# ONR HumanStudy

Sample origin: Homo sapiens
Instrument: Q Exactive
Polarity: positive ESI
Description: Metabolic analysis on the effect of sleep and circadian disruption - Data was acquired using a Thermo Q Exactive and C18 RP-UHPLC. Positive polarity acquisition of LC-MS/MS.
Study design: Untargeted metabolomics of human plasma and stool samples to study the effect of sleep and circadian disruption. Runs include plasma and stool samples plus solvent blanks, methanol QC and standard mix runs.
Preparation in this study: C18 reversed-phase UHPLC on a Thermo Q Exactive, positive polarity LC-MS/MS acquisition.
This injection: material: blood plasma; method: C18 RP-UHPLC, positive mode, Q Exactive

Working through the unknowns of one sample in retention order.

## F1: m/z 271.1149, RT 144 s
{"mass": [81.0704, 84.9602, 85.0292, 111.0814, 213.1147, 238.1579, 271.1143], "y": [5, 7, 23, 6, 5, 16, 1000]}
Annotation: Small ions: 111.0814 C7H11O+, 85.0292 C4H5O2+, 81.0704 C6H9+. No formula scored well. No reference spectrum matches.

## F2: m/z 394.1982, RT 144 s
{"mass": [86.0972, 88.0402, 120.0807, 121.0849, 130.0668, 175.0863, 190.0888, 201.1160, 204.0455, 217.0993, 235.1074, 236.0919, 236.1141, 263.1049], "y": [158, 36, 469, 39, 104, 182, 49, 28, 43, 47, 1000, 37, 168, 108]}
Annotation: Likely formula C19H27N3O6 ([M+H]+, ion C19H28N3O6+).
Possible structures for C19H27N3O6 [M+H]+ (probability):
  0.30 Asp-Phe-Leu, CC(C)CC(NC(=O)C(Cc1ccccc1)NC(=O)C(N)CC(=O)O)C(=O)O
  0.18 Asp-Phe-Ile, CCC(C)C(NC(=O)C(Cc1ccccc1)NC(=O)C(N)CC(=O)O)C(=O)O
  0.52 none of these
Fragment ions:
  236.1141 C9H18NO6+
  235.1074 C12H15N2O3+
  175.0863 C10H11N2O+
  120.0807 C8H10N+
  86.0972 C5H12N+

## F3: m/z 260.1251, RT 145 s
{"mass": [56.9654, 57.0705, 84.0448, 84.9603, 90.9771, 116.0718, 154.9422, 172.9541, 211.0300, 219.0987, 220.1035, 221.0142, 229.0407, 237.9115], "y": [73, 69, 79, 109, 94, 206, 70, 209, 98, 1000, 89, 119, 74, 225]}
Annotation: Small ions: 84.0448 C4H6NO+, 57.0705 C4H9+. No formula scored well. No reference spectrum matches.
